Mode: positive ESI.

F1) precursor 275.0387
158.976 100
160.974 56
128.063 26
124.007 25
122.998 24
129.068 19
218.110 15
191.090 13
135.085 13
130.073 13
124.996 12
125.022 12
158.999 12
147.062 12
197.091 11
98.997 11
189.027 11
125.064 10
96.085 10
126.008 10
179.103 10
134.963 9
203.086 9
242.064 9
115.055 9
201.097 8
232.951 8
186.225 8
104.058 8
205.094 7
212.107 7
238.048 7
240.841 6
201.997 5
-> Best ion formula, uncertain: C16H13Cl2+. Some main peaks are unassigned, so the spectrum may be mixed. tR 306 s.

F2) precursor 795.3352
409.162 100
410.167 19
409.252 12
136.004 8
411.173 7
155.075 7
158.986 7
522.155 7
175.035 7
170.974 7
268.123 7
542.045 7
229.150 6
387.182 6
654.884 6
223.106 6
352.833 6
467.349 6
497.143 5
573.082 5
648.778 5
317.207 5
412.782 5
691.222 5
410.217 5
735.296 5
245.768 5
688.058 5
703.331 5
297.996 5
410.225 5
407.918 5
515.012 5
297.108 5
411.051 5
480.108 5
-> Best ion formula, uncertain: C44H52NaO12+. This ion alone may not settle the call. (p = 0.70). tR 334 s.
Assigned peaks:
- m/z 175.035 C8H8NaO3+
- m/z 297.108 C16H18NaO4+

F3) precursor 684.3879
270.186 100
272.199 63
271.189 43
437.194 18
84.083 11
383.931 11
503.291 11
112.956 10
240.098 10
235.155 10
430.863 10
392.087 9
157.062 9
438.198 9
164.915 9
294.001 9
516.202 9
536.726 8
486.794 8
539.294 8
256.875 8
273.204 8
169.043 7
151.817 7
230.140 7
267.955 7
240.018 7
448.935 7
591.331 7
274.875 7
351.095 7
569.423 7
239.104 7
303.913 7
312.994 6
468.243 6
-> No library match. Tentative formulas, best first: C42H54NO7+ 0.10. tR 375 s.

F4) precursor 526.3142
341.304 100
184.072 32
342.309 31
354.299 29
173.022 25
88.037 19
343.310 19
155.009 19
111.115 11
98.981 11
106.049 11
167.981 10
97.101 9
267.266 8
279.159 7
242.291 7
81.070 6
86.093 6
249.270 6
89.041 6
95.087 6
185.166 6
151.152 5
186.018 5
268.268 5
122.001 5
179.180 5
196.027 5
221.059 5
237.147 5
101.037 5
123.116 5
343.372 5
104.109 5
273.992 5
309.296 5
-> A weak lead: LPS 18:0, C24H48NO9P, [M+H]+. (p = 0.50). tR 435 s.
Assigned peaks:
- m/z 81.070 C6H9+
- m/z 97.101 C7H13+
- m/z 106.049 C3H8NO3+
- m/z 111.115 C8H15+
- m/z 123.116 C9H15+
- m/z 155.009 C3H8O5P+
- m/z 179.180 C13H23+
- m/z 221.059 C15H9O2+
- m/z 237.147 C14H21O3+
- m/z 267.266 C18H35O+
- m/z 279.159 C16H23O4+
- m/z 341.304 C21H41O3+
- m/z 354.299 C21H40NO3+

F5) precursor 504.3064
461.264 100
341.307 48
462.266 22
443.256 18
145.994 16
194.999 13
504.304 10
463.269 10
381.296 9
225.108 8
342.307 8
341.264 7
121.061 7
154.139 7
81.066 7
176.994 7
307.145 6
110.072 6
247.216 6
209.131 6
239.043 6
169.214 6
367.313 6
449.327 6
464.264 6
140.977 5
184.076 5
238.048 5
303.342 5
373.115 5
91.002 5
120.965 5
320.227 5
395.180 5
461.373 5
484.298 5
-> A weak lead: LPE 18:0, C23H48NO7P, [M+Na]+. (p = 0.60). tR 442 s.
Assigned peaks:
- m/z 91.002 C2H3O4+
- m/z 121.061 C6H10NaO+
- m/z 209.131 C16H17+
- m/z 225.108 C10H18NaO4+
- m/z 381.296 C21H42NaO4+
- m/z 443.256 C21H41NaO6P+ (C2H7NO lost)
- m/z 461.264 C21H43NaO7P+ (C2H5N lost)
- m/z 504.304 C23H48NNaO7P+ precursor

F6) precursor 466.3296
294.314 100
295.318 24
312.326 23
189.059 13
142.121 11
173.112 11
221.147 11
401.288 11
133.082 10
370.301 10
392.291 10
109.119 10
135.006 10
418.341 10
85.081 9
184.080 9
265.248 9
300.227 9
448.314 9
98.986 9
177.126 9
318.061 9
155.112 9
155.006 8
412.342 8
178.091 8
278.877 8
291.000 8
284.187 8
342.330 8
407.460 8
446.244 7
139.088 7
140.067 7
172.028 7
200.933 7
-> A weak lead: LPE O-18:1, C23H48NO6P, [M+H]+. (p = 0.58). tR 454 s.
Assigned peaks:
- m/z 142.121 C8H16NO+
- m/z 177.126 C12H17O+
- m/z 294.314 C20H40N+
- m/z 312.326 C20H42NO+
- m/z 392.291 C20H43NO4P+ (C3H6O2 lost)
- m/z 448.314 C23H47NO5P+ (H2O lost)

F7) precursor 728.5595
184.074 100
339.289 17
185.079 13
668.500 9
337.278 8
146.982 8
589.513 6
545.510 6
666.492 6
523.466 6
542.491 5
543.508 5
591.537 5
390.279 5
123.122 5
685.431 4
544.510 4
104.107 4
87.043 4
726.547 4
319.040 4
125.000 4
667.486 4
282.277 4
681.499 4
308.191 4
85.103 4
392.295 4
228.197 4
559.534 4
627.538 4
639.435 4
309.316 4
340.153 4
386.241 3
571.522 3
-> Ion C41H79NO7P+, likely [M+H]+ of C41H78NO7P; structure open. Class: Glycerophospholipids. (p = 0.75). tR 546 s.
Assigned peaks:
- m/z 87.043 C4H7O2+
- m/z 104.107 C5H14NO+
- m/z 339.289 C21H39O3+
- m/z 390.279 C27H36NO+
- m/z 542.491 C36H64NO2+
- m/z 544.510 C36H66NO2+
- m/z 591.537 C38H71O4+
- m/z 668.500 C38H71NO6P+ (C3H8O lost)

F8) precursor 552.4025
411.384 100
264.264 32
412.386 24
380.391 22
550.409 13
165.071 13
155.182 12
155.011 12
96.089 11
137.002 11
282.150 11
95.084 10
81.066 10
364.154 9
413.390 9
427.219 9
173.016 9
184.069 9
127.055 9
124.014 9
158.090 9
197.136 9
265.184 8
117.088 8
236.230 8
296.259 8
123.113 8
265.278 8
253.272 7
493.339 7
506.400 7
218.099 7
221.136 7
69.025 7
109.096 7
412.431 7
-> Best ion formula, uncertain: C28H59NO7P+. tR 562 s.

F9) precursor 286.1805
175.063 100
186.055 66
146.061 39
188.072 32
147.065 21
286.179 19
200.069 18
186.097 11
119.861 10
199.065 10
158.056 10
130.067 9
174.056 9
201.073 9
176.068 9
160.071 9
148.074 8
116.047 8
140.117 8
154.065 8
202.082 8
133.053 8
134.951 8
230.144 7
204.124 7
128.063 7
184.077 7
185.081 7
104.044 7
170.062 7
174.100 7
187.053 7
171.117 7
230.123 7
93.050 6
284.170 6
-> Ion C18H24NO2+, likely [M+H]+ of C18H23NO2; structure open. This scan alone may not settle the call. (p = 0.71). tR 607 s.
Possible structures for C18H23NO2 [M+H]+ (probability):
- 0.12 1-hydroxy-2-(non-1-en-1-yl)quinolin-4-one, CCCCCCCC=Cc1cc(=O)c2ccccc2n1O
- 0.88 other
Assigned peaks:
- m/z 146.061 C9H8NO+
- m/z 148.074 C9H10NO+
- m/z 154.065 C11H8N+
- m/z 171.117 C13H15+
- m/z 174.056 C10H8NO2+
- m/z 186.055 C11H8NO2+
- m/z 200.069 C12H10NO2+ (C6H14 lost)
- m/z 286.179 C18H24NO2+ precursor

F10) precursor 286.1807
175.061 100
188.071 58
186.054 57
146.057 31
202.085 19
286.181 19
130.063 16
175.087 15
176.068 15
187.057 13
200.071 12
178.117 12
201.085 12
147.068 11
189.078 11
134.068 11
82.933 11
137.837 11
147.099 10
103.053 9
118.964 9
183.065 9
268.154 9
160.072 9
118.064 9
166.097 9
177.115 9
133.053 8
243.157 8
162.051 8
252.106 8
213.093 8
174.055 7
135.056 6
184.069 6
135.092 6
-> Ion C18H24NO2+, likely [M+H]+ of C18H23NO2; structure open. (p = 0.76). tR 613 s.
Possible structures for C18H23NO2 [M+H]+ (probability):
- 0.15 1-hydroxy-2-(non-1-en-1-yl)quinolin-4-one, CCCCCCCC=Cc1cc(=O)c2ccccc2n1O
- 0.85 other
Assigned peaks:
- m/z 103.053 C8H7+
- m/z 118.064 C8H8N+
- m/z 174.055 C10H8NO2+
- m/z 186.054 C11H8NO2+
- m/z 188.071 C11H10NO2+ (C7H14 lost)
- m/z 200.071 C12H10NO2+ (C6H14 lost)
- m/z 202.085 C12H12NO2+ (C6H12 lost)
- m/z 286.181 C18H24NO2+ precursor

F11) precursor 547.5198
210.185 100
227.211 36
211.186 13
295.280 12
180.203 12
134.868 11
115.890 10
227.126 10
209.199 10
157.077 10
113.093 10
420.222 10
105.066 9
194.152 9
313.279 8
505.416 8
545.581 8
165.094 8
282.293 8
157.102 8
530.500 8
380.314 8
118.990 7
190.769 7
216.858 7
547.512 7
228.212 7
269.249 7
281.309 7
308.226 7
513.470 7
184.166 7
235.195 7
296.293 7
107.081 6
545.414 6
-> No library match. Tentative formulas, best first: C35H67N2O2+ 0.22. Fragments with one fitting formula: 157.102 C12H13+. tR 616 s.

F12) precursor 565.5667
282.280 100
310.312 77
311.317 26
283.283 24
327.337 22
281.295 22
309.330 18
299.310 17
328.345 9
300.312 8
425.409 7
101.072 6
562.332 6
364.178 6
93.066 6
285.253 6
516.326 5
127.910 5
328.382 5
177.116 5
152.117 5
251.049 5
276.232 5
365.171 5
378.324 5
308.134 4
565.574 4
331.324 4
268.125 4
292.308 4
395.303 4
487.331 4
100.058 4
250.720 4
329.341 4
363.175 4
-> [M+H]+ of C36H72N2O2; probably N-[2-(hexadecanoylamino)ethyl]octadecanamide, CCCCCCCCCCCCCCCCCC(=O)NCCNC(=O)CCCCCCCCCCCCCCC or a near isomer. Class: Fatty Acyls. (p = 0.75). tR 621 s.
Possible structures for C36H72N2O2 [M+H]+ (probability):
- 0.75 N-[2-(hexadecanoylamino)ethyl]octadecanamide, CCCCCCCCCCCCCCCCCC(=O)NCCNC(=O)CCCCCCCCCCCCCCC
- 0.25 other
Assigned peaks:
- m/z 93.066 C2H9N2O2+
- m/z 101.072 C4H9N2O+
- m/z 276.232 C18H30NO+
- m/z 281.295 C18H37N2+
- m/z 282.280 C18H36NO+
- m/z 285.253 C16H33N2O2+
- m/z 310.312 C20H40NO+
- m/z 327.337 C20H43N2O+
- m/z 425.409 C26H53N2O2+

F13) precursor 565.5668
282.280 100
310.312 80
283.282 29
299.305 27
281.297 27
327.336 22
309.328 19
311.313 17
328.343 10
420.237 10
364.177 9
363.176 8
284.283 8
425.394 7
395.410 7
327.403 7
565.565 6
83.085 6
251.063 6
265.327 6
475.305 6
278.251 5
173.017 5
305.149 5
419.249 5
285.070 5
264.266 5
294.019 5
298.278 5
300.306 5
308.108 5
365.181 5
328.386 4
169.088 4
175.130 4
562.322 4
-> Best ion formula, uncertain: C36H73N2O2+. tR 622 s.

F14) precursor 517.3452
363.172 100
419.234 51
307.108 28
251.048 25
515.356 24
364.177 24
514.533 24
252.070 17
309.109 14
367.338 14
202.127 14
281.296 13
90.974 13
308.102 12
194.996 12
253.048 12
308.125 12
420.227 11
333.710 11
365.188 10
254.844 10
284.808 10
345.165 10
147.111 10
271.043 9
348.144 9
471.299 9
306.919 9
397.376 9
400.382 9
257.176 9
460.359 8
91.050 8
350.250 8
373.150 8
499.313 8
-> Ion C31H50O4P+, likely [M+H]+ of C31H49O4P; structure open. Class: Organic phosphoric acids and derivatives. This scan alone may not settle the call. (p = 0.88). tR 622 s.
Possible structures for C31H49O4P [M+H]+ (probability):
- 0.13 CC(C)OP(=O)(Oc1ccc(C(C)(C)C)cc1C(C)(C)C)Oc1ccc(C(C)(C)C)cc1C(C)(C)C (in silico)
- 0.06 CCCOP(=O)(Oc1ccc(C(C)(C)C)cc1C(C)(C)C)Oc1ccc(C(C)(C)C)cc1C(C)(C)C (in silico)
- 0.81 other
Assigned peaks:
- m/z 307.108 C16H20O4P+
- m/z 363.172 C20H28O4P+
- m/z 365.188 C20H30O4P+
- m/z 367.338 C27H43+
- m/z 419.234 C24H36O4P+ (C7H14 lost)
- m/z 471.299 C29H44O3P+ (C2H6O lost)

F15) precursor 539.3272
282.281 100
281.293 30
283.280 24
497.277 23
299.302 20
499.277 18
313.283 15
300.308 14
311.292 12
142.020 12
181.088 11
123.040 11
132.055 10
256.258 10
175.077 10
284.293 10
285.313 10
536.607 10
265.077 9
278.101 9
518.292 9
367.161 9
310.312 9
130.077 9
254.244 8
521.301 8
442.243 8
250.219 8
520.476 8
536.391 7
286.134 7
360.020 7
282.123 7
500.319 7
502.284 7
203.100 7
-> Best ion formula, uncertain: C31H49NaO4P+. This ion alone may not settle the call. Some main peaks are unassigned, so the spectrum may be mixed. tR 624 s.

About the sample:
Organism listed for the study: Homo sapiens
Instrument: maXis
Preparation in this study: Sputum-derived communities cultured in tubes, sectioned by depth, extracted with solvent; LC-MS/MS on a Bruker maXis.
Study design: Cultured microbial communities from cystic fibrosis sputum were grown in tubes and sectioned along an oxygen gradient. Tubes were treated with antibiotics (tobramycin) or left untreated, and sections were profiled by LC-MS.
Material: sputum culture section
Dataset: 3D WinCF Tubes
Tags: cystic fibrosis
